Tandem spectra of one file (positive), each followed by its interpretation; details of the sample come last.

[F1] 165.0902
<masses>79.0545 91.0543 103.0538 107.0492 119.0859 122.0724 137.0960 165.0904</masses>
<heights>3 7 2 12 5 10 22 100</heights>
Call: Likely formula C10H12O2 ([M+H]+, ion C10H13O2+). Retention 20.2 min.
Annotated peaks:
- m/z 165.0904 C10H13O2+ precursor
- m/z 137.0960 C9H13O+ (loss of CO)
- m/z 122.0724 C8H10O+•
- m/z 119.0859 C9H11+ (loss of CH2O2)
- m/z 107.0492 C7H7O+ (loss of C3H6O)
- m/z 103.0538 C8H7+ (loss of C2H6O2)
- m/z 91.0543 C7H7+ (loss of C3H6O2)
- m/z 79.0545 C6H7+ (loss of C4H6O2)

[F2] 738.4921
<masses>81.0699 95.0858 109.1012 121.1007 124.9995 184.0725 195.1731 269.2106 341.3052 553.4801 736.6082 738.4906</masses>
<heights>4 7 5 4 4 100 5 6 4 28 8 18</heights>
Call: Small ions: 109.1012 C8H13+, 95.0858 C7H11+. Formula: undetermined. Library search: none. Retention 17.1 min.

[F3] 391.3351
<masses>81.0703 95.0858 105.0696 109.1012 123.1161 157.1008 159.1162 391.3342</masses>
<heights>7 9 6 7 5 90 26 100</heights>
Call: Tentative composition C29H43+. Another ion of the same compound would help confirm this. Retention 18.0 min.
Annotated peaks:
- m/z 391.3342 C29H43+ precursor
- m/z 159.1162 C12H15+
- m/z 157.1008 C12H13+
- m/z 123.1161 C9H15+
- m/z 109.1012 C8H13+
- m/z 105.0696 C8H9+
- m/z 95.0858 C7H11+
- m/z 81.0703 C6H9+

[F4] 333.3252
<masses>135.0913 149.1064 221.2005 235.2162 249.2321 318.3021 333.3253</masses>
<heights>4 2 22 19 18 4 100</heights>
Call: Likely formula C22H40N2 ([M+H]+, ion C22H41N2+). A better scan would help confirm this. Retention 19.9 min.
Annotated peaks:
- m/z 333.3253 C22H41N2+ precursor
- m/z 318.3021 C21H38N2+•
- m/z 249.2321 C16H29N2+ (loss of C6H12)
- m/z 235.2162 C15H27N2+ (loss of C7H14)
- m/z 221.2005 C14H25N2+
- m/z 135.0913 C8H11N2+
Candidates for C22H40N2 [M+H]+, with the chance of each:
- 2,3-dimethyl-5,6-dioctylpyrazine, CCCCCCCCc1nc(C)c(C)nc1CCCCCCCC (15%)
- 2,5-dimethyl-3,6-dioctylpyrazine, CCCCCCCCc1nc(C)c(CCCCCCCC)nc1C (10%)
- 2,6-dimethyl-3,5-dioctylpyrazine, CCCCCCCCc1nc(CCCCCCCC)c(C)nc1C (6%)
- 2,5-dimethyl-4,6-dioctylpyrimidine, CCCCCCCCc1nc(C)nc(CCCCCCCC)c1C (4%)
- none of these (65%)

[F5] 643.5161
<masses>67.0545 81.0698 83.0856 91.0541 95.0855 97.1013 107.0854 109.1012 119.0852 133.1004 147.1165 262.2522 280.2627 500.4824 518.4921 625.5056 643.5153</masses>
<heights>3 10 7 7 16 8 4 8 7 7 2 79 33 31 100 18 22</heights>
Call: Likely formula C36H71N2O5P ([M+H]+, ion C36H72N2O5P+). Retention 19.6 min.
Annotated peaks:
- m/z 643.5153 C36H72N2O5P+ precursor
- m/z 625.5056 C36H70N2O4P+ (loss of H2O)
- m/z 518.4921 C34H64NO2+
- m/z 500.4824 C34H62NO+
- m/z 280.2627 C18H34NO+
- m/z 262.2522 C18H32N+
- m/z 133.1004 C10H13+
- m/z 119.0852 C9H11+
- m/z 109.1012 C8H13+
- m/z 97.1013 C7H13+
- m/z 95.0855 C7H11+
- m/z 91.0541 C7H7+
- m/z 83.0856 C6H11+
- m/z 81.0698 C6H9+
Candidates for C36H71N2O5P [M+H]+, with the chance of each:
- CCCCCCCCCC=CCCC=CC(O)C(COP(=O)(O)CCN)NC(=O)CCCCCCCCCCCCCCC (57%)
- none of these (43%)

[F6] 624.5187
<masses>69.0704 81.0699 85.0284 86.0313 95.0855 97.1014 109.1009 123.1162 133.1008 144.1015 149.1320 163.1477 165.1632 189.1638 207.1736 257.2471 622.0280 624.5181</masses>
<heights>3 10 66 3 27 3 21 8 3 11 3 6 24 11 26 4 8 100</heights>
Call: Candidate ion formulas, none certain: C37H70NO6+, score 0.69. Under C37H70NO6+: main product ions: 257.2471 C16H33O2+, 207.1736 C14H23O+, 189.1638 C14H21+, 165.1632 C12H21+, 163.1477 C12H19+, 149.1320 C11H17+, 133.1008 C10H13+, 123.1162 C9H15+, 109.1009 C8H13+, 97.1014 C7H13+, 95.0855 C7H11+, 85.0284 C4H5O2+, 81.0699 C6H9+, 69.0704 C5H9+. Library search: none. Retention 20.5 min.

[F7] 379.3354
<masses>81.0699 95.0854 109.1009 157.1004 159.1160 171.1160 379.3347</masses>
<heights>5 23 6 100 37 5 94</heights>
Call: Tentative composition C28H43+. Retention 18.2 min.
Annotated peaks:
- m/z 379.3347 C28H43+ precursor
- m/z 171.1160 C13H15+
- m/z 157.1004 C12H13+
- m/z 109.1009 C8H13+
- m/z 95.0854 C7H11+
- m/z 81.0699 C6H9+
Candidates, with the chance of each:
- Cc1c2c(cc3c1CCC1(C)C3CCC1C(C)CCC(C)C(C)C)CC(O)CC2 as [M+H-H2O]+ (7%)
- Cc1c2c(cc3c1CCC1(C)C3CCC1C(C)CCC(C)C(C)C)CCC=C2 as [M+H]+ (6%)
- none of these (87%)

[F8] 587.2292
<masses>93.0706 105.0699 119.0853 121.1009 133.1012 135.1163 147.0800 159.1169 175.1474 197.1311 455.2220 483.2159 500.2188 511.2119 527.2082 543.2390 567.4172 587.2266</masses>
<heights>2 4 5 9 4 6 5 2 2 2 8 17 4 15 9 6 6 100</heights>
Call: Tentative composition C35H31N4O5+. A better scan would help confirm this. Retention 17.0 min.
Annotated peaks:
- m/z 587.2266 C35H31N4O5+ precursor
- m/z 543.2390 C34H31N4O3+ (loss of CO2)
- m/z 527.2082 C33H27N4O3+ (loss of C2H4O2)
- m/z 511.2119 C33H27N4O2+ (loss of C2H4O3)
- m/z 175.1474 C13H19+
- m/z 159.1169 C12H15+
- m/z 147.0800 C10H11O+
- m/z 135.1163 C10H15+
- m/z 133.1012 C10H13+
- m/z 121.1009 C9H13+
- m/z 119.0853 C9H11+
- m/z 105.0699 C8H9+
- m/z 93.0706 C7H9+
Candidates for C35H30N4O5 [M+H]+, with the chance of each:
- C=CC1=C(C)c2cc3[nH]c(c(C=CC(=O)O)c3C)c3c4nc(cc5[nH]c(cc1n2)c(C)c5C=C)C(C)=C4C(=O)C3C(=O)OC (23%)
- none of these (77%)

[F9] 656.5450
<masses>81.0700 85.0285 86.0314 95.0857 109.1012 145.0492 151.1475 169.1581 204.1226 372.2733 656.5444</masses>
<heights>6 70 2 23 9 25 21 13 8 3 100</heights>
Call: Small ions: 151.1475 C11H19+, 109.1012 C8H13+, 95.0857 C7H11+, 85.0285 C4H5O2+, 81.0700 C6H9+. Formula: undetermined. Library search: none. Retention 20.5 min.

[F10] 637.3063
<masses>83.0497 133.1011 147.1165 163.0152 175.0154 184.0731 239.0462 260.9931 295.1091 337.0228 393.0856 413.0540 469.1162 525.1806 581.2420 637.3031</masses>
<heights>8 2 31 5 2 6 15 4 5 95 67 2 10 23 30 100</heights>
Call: Tentatively CC(C)(C)c1ccc(OP2(=O)OCC3(CO2)COP(=O)(Oc2ccc(C(C)(C)C)cc2C(C)(C)C)OC3)c(C(C)(C)C)c1 (C33H50O8P2, [M+H]+). Retention 16.4 min.
Annotated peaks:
- m/z 637.3031 C33H51O8P2+ precursor
- m/z 581.2420 C29H43O8P2+ (loss of C4H8)
- m/z 525.1806 C25H35O8P2+
- m/z 469.1162 C21H27O8P2+
- m/z 393.0856 C15H23O8P2+
- m/z 337.0228 C11H15O8P2+
- m/z 260.9931 C5H11O8P2+
- m/z 163.0152 C5H8O4P+
- m/z 147.1165 C11H15+
- m/z 83.0497 C5H7O+
Candidates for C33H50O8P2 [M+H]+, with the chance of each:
- CC(C)(C)c1ccc(OP2(=O)OCC3(CO2)COP(=O)(Oc2ccc(C(C)(C)C)cc2C(C)(C)C)OC3)c(C(C)(C)C)c1 (63%)
- none of these (37%)

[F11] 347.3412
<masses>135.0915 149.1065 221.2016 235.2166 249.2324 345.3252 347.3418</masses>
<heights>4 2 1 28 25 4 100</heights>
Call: Tentative composition C23H43N2+. Retention 20.6 min.
Annotated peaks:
- m/z 347.3418 C23H43N2+ precursor
- m/z 249.2324 C16H29N2+ (loss of C7H14)
- m/z 235.2166 C15H27N2+
- m/z 135.0915 C8H11N2+

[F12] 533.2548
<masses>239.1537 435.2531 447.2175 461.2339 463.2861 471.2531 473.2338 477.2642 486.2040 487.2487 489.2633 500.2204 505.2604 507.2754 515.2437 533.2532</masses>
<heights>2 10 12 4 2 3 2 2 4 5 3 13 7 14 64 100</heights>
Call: Likely formula C33H32N4O3 ([M+H]+, ion C33H33N4O3+). A better scan would help confirm this. Retention 17.0 min.
Annotated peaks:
- m/z 533.2532 C33H33N4O3+ precursor
- m/z 515.2437 C33H31N4O2+ (loss of H2O)
- m/z 505.2604 C32H33N4O2+ (loss of CO)
- m/z 500.2204 C32H28N4O2+•
- m/z 489.2633 C32H33N4O+ (loss of CO2)
- m/z 487.2487 C32H31N4O+ (loss of CH2O2)
- m/z 471.2531 C32H31N4+ (loss of CH2O3)
- m/z 461.2339 C30H29N4O+ (loss of C3H4O2)
- m/z 447.2175 C29H27N4O+ (loss of C4H6O2)
- m/z 435.2531 C29H31N4+ (loss of C4H2O3)

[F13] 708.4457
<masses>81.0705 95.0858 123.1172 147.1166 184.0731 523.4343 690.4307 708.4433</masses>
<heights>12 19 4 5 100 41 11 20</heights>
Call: Tentatively the lipid PS 29:1;O (C35H66NO11P, [M+H]+). Retention 16.7 min.
Annotated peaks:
- m/z 708.4433 C35H67NO11P+ precursor
- m/z 690.4307 C35H65NO10P+ (loss of H2O)
- m/z 523.4343 C32H59O5+
- m/z 147.1166 C11H15+
- m/z 123.1172 C9H15+
- m/z 95.0858 C7H11+
- m/z 81.0705 C6H9+

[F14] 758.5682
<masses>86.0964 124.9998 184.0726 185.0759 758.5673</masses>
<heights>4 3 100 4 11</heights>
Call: Tentatively the lipid PC 34:2 (C42H80NO8P, [M+H]+). Retention 19.7 min.

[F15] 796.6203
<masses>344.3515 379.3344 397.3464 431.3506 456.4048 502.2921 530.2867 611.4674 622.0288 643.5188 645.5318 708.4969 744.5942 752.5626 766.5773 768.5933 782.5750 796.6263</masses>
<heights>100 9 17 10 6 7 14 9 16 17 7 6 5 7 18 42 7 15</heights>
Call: Tentative composition C46H87NO7P+. Retention 18.1 min.
Annotated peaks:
- m/z 796.6263 C46H87NO7P+ precursor
- m/z 768.5933 C44H83NO7P+ (loss of C2H4)
- m/z 766.5773 C44H81NO7P+ (loss of C2H6)
- m/z 752.5626 C43H79NO7P+ (loss of C3H8)
- m/z 744.5942 C42H83NO7P+ (loss of C4H4)
- m/z 502.2921 C25H45NO7P+
- m/z 456.4048 C27H54NO4+
- m/z 431.3506 C28H47O3+
- m/z 397.3464 C28H45O+
- m/z 344.3515 C21H46NO2+

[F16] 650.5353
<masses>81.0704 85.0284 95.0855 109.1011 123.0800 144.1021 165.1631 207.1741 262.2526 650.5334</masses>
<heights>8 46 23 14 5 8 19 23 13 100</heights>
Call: Candidate ion formulas, none certain: C39H72NO6+, score 0.80. Under C39H72NO6+: fragments: 262.2526 C18H32N+, 207.1741 C14H23O+, 165.1631 C12H21+, 123.0800 C8H11O+, 109.1011 C8H13+, 95.0855 C7H11+, 85.0284 C4H5O2+, 81.0704 C6H9+. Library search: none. Retention 20.6 min.

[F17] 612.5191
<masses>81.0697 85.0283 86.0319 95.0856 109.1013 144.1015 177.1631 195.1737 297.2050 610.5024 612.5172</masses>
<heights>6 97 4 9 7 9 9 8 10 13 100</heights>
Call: Candidate ion formulas, none certain: C36H70NO6+, score 0.89. Under C36H70NO6+: main product ions: 297.2050 C17H29O4+, 195.1737 C13H23O+, 177.1631 C13H21+, 109.1013 C8H13+, 95.0856 C7H11+, 85.0283 C4H5O2+, 81.0697 C6H9+. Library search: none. Retention 20.4 min.

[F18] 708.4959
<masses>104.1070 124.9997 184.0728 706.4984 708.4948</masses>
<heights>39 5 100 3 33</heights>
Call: Tentatively the lipid LPC 32:6 (C40H70NO7P, [M+H]+). Retention 18.0 min.
Annotated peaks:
- m/z 708.4948 C40H71NO7P+ precursor
- m/z 124.9997 C2H6O4P+
- m/z 104.1070 C5H14NO+

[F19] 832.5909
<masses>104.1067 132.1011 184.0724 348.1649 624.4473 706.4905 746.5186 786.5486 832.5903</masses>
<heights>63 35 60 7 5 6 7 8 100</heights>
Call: Mass differences fit C2H6O to 786.5486. Small ions: 104.1067 C5H14NO+. Formula: undetermined. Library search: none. Retention 20.2 min.

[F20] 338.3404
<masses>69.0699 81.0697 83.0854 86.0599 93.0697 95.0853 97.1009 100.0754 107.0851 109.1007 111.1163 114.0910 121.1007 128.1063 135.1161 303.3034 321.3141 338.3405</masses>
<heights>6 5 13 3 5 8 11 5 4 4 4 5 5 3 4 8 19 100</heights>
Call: Likely formula C22H43NO ([M+H]+, ion C22H44NO+). Class: Fatty Acyls. Retention 18.9 min.
Annotated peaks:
- m/z 338.3405 C22H44NO+ precursor
- m/z 321.3141 C22H41O+ (loss of NH3)
- m/z 303.3034 C22H39+ (loss of H2O + NH3)
- m/z 135.1161 C10H15+
- m/z 128.1063 C7H14NO+
- m/z 121.1007 C9H13+
- m/z 114.0910 C6H12NO+
- m/z 111.1163 C8H15+
- m/z 109.1007 C8H13+
- m/z 107.0851 C8H11+
- m/z 100.0754 C5H10NO+
- m/z 97.1009 C7H13+
- m/z 95.0853 C7H11+
- m/z 93.0697 C7H9+
- m/z 86.0599 C4H8NO+
- m/z 83.0854 C6H11+
- m/z 81.0697 C6H9+
- m/z 69.0699 C5H9+

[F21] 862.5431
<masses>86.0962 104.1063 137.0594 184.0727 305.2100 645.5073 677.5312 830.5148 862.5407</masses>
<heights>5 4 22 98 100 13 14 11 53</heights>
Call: Tentative composition C44H81NO13P+. Retention 19.6 min.
Annotated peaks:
- m/z 862.5407 C44H81NO13P+ precursor
- m/z 830.5148 C43H77NO12P+ (loss of CH4O)
- m/z 677.5312 C41H74O5P+
- m/z 645.5073 C40H69O6+
- m/z 305.2100 C19H29O3+
- m/z 137.0594 C8H9O2+
- m/z 104.1063 C5H14NO+
- m/z 86.0962 C5H12N+
Candidates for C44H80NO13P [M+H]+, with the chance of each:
- CCCCCCCCCCCCCCCCCC(=O)OCC(COP(=O)(O)OCC(N)C(=O)O)OC(=O)CCCCCCC1C(O)CC(=O)C1C=CC(O)CCCCC (7%)
- CCCCCCCCCCCCCCCCCC(=O)OC(COC(=O)CCCCCCC1C(=O)CC(O)C1C=CC(O)CCCCC)COP(=O)(O)OCC(N)C(=O)O (5%)
- none of these (88%)

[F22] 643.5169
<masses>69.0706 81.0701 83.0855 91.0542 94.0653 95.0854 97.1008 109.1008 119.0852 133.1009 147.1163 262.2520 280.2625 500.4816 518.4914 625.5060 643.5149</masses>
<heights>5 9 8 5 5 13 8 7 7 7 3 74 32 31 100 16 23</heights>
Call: Likely formula C36H71N2O5P ([M+H]+, ion C36H72N2O5P+). Retention 19.1 min.
Annotated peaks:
- m/z 643.5149 C36H72N2O5P+ precursor
- m/z 625.5060 C36H70N2O4P+ (loss of H2O)
- m/z 518.4914 C34H64NO2+
- m/z 500.4816 C34H62NO+
- m/z 280.2625 C18H34NO+
- m/z 262.2520 C18H32N+
- m/z 133.1009 C10H13+
- m/z 119.0852 C9H11+
- m/z 109.1008 C8H13+
- m/z 97.1008 C7H13+
- m/z 95.0854 C7H11+
- m/z 94.0653 C6H8N+
- m/z 91.0542 C7H7+
- m/z 83.0855 C6H11+
- m/z 81.0701 C6H9+
- m/z 69.0706 C5H9+
Candidates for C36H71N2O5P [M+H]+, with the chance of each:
- CCCCCCCCCC=CCCC=CC(O)C(COP(=O)(O)CCN)NC(=O)CCCCCCCCCCCCCCC (57%)
- none of these (43%)

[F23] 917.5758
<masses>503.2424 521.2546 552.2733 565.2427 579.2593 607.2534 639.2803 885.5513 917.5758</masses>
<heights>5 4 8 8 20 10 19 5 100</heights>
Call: Likely formula C56H76N4O7 ([M+H]+, ion C56H77N4O7+). A better scan would help confirm this. Retention 20.1 min.
Annotated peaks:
- m/z 917.5758 C56H77N4O7+ precursor
- m/z 885.5513 C55H73N4O6+ (loss of CH4O)
- m/z 639.2803 C36H39N4O7+
- m/z 607.2534 C35H35N4O6+
- m/z 579.2593 C34H35N4O5+
- m/z 565.2427 C33H33N4O5+
Candidates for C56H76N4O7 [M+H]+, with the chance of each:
- C=Cc1c(C)c2cc3nc(c4c5nc(cc6[nH]c(cc1[nH]2)c(C)c6CC)C(C)=C5C(=O)OC4(OC)C(=O)OC)C(CCC(=O)OCC=C(C)CCCC(C)CCCC(C)CCCC(C)C)C3C (29%)
- C=Cc1c2[nH]c(c1C)C=C1N=C(C(=C(O)C(=O)OC)C3=NC(=CC4=NC(=C2)C(C)=C4CC)C(C)=C3C(=O)OC)C(CCC(=O)OCC=C(C)CCCC(C)CCCC(C)CCCC(C)C)C1C (20%)
- none of these (51%)

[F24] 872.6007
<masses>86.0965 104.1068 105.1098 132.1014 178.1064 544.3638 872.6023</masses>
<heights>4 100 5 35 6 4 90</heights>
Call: Tentative composition C54H82NO8+. Retention 20.7 min.
Annotated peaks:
- m/z 872.6023 C54H82NO8+ precursor
- m/z 544.3638 C32H50NO6+
- m/z 132.1014 C6H14NO2+
- m/z 104.1068 C5H14NO+

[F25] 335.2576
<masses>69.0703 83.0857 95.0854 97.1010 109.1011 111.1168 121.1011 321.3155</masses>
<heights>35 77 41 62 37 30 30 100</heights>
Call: The ion is C21H35O3+. A better scan would help confirm this. Retention 19.0 min.
Annotated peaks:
- m/z 121.1011 C9H13+
- m/z 111.1168 C8H15+
- m/z 109.1011 C8H13+
- m/z 97.1010 C7H13+
- m/z 95.0854 C7H11+
- m/z 83.0857 C6H11+
- m/z 69.0703 C5H9+
Candidates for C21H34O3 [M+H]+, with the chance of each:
- 3-[(Z)-hexadec-7-enyl]-4-methylfuran-2,5-dione, CCCCCCCCC=CCCCCCCC1=C(C)C(=O)OC1=O (6%)
- CCCC(C)CC(C)CC(C)C=C(C)c1oc(=O)c(C)c(O)c1C (5%)
- none of these (89%)

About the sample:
Organism: Orbicella faveolata
Mass spectrometer: impact II
Preparation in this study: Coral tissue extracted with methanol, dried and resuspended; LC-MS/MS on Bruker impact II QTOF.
Setting: Sand
Health: SCTLD present
Material: coral tissue extract
Time: Summer
Data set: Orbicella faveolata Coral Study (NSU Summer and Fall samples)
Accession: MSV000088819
